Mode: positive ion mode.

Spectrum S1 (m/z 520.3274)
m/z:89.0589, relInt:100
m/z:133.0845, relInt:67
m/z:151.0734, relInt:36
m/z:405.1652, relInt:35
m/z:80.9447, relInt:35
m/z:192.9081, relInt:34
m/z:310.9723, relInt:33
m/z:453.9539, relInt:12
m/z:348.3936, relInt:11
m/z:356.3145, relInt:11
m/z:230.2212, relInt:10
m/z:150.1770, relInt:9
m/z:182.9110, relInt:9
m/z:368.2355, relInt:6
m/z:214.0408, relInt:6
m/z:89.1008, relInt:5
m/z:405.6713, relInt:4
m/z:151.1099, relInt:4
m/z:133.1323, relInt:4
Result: [M+NH4]+ of C22H46O12, probably undecaethylene glycol, OCCOCCOCCOCCOCCOCCOCCOCCOCCOCCOCCO. Estimated probability 0.85. RT = 21.0 min.
Candidates for C22H46O12 [M+NH4]+, with the chance of each: undecaethylene glycol, OCCOCCOCCOCCOCCOCCOCCOCCOCCOCCOCCO 0.85; something else 0.15
Peaks: 89.0589 C4H9O2+; 133.0845 C6H13O3+; 151.0734 C9H11O2+; 151.1099 C10H15O+; 356.3145 C21H42NO3+

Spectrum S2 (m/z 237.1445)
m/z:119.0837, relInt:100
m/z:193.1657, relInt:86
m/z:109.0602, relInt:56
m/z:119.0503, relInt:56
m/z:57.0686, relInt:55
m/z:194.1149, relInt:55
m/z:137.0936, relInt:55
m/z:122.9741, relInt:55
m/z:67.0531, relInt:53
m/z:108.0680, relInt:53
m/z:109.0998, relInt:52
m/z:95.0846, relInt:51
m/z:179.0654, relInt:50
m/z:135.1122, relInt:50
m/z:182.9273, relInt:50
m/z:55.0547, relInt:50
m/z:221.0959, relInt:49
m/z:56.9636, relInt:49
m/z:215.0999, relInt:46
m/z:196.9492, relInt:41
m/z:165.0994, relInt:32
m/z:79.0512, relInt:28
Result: Best ion formula, uncertain: C12H22NaO3+. Much of the strong signal is not assigned to this ion. RT = 25.7 min

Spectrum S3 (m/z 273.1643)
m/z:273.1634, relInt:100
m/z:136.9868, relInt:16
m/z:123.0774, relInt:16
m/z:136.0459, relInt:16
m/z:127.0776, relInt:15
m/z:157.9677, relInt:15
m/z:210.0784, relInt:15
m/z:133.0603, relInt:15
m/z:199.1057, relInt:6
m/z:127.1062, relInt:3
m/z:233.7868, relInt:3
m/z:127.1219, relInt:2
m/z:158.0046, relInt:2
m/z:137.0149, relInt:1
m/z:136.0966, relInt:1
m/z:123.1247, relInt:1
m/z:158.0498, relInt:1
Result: Precursor loses C6H10O4 to 127.1062. By mass alone: 136.0966 C5H14NO3+. RT = 21.4 min

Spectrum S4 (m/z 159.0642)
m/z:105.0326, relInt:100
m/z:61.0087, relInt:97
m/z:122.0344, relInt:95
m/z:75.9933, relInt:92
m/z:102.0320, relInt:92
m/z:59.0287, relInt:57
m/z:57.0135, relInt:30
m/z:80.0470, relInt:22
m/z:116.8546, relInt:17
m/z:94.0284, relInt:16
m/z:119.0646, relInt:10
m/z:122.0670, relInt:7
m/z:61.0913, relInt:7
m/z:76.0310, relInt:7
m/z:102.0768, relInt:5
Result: Precursor loses 3 H2O to 105.0326. By mass alone: 94.0284 C5H4NO+. RT = 21.5 min

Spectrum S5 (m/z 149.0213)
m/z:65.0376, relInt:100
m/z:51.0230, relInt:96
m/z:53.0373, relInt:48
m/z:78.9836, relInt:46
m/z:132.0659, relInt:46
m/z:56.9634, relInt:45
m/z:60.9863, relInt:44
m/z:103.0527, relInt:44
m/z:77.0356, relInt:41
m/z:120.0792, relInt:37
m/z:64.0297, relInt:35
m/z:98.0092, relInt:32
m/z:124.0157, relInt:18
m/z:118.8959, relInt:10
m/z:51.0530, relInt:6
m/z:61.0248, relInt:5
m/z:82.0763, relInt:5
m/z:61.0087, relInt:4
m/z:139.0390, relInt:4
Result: Tentative formulas, best first: C8H5O3+, score 0.73. If right, neutral C8H4O3, [M+H]+. If C8H5O3+: main product ions: 65.0376 C5H5+, 51.0230 C4H3+. RT = 20.1 min

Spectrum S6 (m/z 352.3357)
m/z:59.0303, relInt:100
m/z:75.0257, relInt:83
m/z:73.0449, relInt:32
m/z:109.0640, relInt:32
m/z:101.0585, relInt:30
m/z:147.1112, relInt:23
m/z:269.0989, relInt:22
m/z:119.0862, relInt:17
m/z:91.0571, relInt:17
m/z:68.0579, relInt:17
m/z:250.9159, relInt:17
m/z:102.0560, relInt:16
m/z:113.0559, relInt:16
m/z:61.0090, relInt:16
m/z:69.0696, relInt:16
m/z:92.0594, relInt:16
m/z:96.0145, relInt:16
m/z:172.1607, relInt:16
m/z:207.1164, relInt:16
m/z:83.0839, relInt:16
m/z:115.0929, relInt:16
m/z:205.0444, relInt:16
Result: By mass alone: 147.1112 C6H15N2O2+, 83.0839 C6H11+, 69.0696 C5H9+. RT = 24.8 min

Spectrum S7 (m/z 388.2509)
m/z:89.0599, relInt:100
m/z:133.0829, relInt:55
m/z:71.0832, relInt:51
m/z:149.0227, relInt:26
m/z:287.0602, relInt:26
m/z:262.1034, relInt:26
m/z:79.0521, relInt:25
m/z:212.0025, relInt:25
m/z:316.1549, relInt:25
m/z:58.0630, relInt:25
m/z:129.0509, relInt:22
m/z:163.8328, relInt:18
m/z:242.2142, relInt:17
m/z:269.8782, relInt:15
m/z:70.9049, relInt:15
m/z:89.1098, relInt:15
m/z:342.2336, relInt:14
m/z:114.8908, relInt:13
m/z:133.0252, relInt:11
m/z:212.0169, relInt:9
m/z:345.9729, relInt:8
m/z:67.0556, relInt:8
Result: [M+NH4]+ of C16H34O9, probably Octaethylene glycol, OCCOCCOCCOCCOCCOCCOCCOCCO. Much of the strong signal is not assigned to this ion. RT = 19.9 min

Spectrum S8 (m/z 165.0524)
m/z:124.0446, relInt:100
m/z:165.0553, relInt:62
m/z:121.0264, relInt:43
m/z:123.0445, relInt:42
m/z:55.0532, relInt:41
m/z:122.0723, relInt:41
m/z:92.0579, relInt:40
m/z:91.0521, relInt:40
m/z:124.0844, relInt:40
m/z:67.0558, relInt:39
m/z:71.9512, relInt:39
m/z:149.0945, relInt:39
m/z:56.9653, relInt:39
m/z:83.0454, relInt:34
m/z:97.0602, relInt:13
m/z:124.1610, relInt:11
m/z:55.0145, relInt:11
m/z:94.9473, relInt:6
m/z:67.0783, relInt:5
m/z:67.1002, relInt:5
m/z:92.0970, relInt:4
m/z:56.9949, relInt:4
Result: Precursor loses C2H2O3 to 91.0521. By mass alone: 55.0532 C4H7+. RT = 27.3 min

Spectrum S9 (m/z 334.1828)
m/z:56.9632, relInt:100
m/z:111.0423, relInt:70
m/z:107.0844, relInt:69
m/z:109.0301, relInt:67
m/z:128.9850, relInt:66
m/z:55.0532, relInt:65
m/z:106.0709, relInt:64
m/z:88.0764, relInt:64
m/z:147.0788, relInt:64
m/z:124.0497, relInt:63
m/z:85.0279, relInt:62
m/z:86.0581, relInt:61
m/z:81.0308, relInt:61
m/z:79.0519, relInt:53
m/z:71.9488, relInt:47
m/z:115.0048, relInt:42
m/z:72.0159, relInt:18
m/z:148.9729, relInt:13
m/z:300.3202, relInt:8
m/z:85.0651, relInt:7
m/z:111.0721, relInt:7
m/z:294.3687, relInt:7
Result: By mass alone: 107.0844 C8H11+, 85.0651 C5H9O+, 85.0279 C4H5O2+, 55.0532 C4H7+. RT = 24.7 min

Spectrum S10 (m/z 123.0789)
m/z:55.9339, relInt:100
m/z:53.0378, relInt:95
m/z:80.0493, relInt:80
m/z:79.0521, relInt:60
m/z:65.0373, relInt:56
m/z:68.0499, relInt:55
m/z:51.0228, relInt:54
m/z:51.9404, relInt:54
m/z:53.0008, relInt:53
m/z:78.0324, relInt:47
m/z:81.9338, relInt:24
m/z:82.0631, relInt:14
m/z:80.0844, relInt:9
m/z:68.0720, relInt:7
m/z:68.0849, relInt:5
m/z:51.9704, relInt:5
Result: Best ion formula, uncertain: C8H11O+. This scan alone may not settle the call. Much of the strong signal is not assigned to this ion. RT = 23.7 min

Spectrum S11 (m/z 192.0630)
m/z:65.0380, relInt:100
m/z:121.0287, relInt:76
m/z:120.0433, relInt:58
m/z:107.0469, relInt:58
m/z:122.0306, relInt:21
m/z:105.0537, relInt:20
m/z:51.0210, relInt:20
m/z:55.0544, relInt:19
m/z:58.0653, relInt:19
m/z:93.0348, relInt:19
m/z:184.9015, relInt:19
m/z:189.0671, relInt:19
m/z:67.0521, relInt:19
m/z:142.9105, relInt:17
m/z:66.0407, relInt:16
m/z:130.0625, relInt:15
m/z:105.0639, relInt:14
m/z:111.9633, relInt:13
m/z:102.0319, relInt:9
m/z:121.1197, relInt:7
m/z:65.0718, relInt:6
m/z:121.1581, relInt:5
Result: Best ion formula, uncertain: C10H10NO3+. This scan alone may not settle the call. RT = 24.1 min

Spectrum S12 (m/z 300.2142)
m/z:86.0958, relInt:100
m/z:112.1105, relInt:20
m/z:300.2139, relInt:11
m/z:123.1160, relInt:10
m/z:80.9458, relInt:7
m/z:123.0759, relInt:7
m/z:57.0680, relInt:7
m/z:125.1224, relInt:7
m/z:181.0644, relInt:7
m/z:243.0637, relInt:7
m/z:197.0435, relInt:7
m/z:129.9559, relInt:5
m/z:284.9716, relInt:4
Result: Best ion formula, uncertain: C16H30NO4+. This scan alone may not settle the call. Estimated probability 0.88. RT = 20.2 min.
Candidates for C16H29NO4 [M+H]+, with the chance of each: CCN1C(C)(C)CC(OC(=O)CCC(=O)OC)CC1(C)C 0.15; something else 0.85
Peaks: 86.0958 C5H12N+; 112.1105 C7H14N+; 123.1160 C9H15+; 300.2139 precursor

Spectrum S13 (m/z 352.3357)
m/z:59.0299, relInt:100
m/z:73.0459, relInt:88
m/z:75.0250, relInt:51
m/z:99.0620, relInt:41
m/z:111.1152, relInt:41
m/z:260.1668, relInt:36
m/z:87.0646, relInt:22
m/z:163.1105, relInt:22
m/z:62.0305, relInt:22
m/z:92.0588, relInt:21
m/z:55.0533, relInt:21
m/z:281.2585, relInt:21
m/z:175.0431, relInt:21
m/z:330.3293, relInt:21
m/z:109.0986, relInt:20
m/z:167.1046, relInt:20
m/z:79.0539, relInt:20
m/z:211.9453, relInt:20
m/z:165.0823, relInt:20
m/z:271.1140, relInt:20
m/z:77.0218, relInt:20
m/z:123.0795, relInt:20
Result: By mass alone: 111.1152 C8H15+, 79.0539 C6H7+, 77.0218 C2H5O3+, 55.0533 C4H7+. RT = 26.4 min

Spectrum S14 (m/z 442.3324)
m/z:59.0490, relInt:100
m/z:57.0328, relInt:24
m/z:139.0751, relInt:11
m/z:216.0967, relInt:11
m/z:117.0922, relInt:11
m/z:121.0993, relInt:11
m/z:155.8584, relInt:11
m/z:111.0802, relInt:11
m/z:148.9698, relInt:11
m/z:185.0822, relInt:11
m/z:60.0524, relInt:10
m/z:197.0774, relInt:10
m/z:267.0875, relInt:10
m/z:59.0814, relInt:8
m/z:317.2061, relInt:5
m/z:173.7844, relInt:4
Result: [M+NH4]+ of C21H44O8, probably PPG (7), CC(O)COC(C)COC(C)COC(C)COC(C)COC(C)COC(C)CO. This scan alone may not settle the call. Estimated probability 0.86. RT = 24.4 min.
Candidates for C21H44O8 [M+NH4]+, with the chance of each: PPG (7), CC(O)COC(C)COC(C)COC(C)COC(C)COC(C)COC(C)CO 0.86; something else 0.14
Peaks: 57.0328 C3H5O+; 59.0490 C3H7O+; 111.0802 C7H11O+; 121.0993 C9H13+; 139.0751 C8H11O2+

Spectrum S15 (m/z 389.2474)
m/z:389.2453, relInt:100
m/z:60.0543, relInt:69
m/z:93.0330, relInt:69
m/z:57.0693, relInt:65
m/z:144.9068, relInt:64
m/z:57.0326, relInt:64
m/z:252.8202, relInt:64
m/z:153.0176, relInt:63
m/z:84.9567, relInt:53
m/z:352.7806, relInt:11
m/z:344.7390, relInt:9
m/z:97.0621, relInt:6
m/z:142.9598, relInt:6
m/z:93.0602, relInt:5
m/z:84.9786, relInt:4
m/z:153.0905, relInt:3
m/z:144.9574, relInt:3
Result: By mass alone: 93.0330 C6H5O+, 57.0693 C4H9+, 57.0326 C3H5O+. RT = 23.5 min

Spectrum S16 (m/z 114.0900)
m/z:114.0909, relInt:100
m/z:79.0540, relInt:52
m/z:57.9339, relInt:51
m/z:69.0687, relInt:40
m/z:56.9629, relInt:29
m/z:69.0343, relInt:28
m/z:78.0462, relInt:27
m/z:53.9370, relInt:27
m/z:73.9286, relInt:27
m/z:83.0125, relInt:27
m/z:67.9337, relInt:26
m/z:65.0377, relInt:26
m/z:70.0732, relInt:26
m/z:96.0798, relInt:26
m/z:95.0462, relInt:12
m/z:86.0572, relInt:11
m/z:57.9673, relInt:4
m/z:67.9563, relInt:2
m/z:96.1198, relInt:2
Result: Best ion formula, uncertain: C6H12NO+. RT = 21.6 min

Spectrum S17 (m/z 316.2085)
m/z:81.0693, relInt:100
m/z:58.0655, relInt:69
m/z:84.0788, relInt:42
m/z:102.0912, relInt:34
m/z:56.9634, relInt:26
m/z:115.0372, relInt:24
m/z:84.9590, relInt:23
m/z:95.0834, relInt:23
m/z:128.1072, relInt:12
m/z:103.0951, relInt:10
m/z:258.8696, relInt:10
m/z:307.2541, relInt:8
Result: Best ion formula, uncertain: C16H30NO5+. Estimated probability 0.81. RT = 19.2 min.
Candidates for C16H29NO5 [M+H]+, with the chance of each: COC(=O)CCC(=O)OCCN1C(C)(C)CC(O)CC1(C)C 0.11; something else 0.89
Peaks: 58.0655 C3H8N+; 81.0693 C6H9+; 102.0912 C5H12NO+; 115.0372 C5H7O3+

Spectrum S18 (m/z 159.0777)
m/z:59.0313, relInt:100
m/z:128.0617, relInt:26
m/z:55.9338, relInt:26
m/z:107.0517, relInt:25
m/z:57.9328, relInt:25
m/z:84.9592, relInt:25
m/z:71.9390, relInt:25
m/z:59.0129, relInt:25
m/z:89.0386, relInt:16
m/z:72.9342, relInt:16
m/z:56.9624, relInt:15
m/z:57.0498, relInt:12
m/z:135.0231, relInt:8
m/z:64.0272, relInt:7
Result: By mass alone: 89.0386 C7H5+, 59.0129 C2H3O2+. RT = 21.7 min

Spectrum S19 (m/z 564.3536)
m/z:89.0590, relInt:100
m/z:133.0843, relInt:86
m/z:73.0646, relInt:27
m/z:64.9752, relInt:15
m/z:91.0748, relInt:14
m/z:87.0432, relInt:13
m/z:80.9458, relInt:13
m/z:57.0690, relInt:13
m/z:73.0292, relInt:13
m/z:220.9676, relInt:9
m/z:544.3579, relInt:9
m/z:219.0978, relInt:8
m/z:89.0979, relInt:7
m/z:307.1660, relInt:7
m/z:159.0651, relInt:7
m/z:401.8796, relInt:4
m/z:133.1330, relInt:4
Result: [M+NH4]+ of C24H50O13, probably dodecaethylene glycol, OCCOCCOCCOCCOCCOCCOCCOCCOCCOCCOCCOCCO. Class: Organooxygen compounds. Estimated probability 0.85. RT = 21.2 min.
Candidates for C24H50O13 [M+NH4]+, with the chance of each: dodecaethylene glycol, OCCOCCOCCOCCOCCOCCOCCOCCOCCOCCOCCOCCO 0.85; something else 0.15
Peaks: 57.0690 C4H9+; 73.0646 C4H9O+; 87.0432 C4H7O2+; 89.0590 C4H9O2+; 91.0748 C4H11O2+; 133.0843 C6H13O3+; 307.1660 C21H23O2+

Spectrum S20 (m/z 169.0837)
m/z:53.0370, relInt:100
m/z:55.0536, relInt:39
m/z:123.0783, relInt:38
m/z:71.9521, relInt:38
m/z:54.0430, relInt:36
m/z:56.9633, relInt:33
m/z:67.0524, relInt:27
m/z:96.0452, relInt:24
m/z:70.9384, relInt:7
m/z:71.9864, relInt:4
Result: Precursor loses CH2O2 to 123.0783. By mass alone: 55.0536 C4H7+. RT = 27.5 min

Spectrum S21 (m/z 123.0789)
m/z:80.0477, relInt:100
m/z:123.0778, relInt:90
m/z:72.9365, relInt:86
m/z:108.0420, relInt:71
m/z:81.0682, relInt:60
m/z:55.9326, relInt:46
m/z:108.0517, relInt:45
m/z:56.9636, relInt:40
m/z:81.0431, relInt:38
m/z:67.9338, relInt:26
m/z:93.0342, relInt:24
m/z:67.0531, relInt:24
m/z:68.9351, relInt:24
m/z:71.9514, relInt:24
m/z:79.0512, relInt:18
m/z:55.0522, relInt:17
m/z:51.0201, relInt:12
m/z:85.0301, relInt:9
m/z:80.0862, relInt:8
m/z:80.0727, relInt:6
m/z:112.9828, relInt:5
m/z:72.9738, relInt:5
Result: Precursor loses C2H2O to 81.0682. By mass alone: 67.0531 C5H7+. RT = 25.3 min

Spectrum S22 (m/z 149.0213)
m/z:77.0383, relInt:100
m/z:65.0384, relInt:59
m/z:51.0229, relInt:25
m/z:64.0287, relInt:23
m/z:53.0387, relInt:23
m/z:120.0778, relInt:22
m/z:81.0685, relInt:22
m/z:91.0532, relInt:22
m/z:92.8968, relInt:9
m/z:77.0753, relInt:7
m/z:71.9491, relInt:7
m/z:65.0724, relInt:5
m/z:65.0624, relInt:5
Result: Tentative formulas, best first: C8H5O3+, score 0.75. If right, neutral C8H4O3, [M+H]+. If C8H5O3+: assigned ions: 77.0383 C6H5+, 65.0384 C5H5+, 51.0229 C4H3+. RT = 22.8 min

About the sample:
Instrument: 6520 Quadrupole Time-of-Flight LC/MS
Run type: blank
Project: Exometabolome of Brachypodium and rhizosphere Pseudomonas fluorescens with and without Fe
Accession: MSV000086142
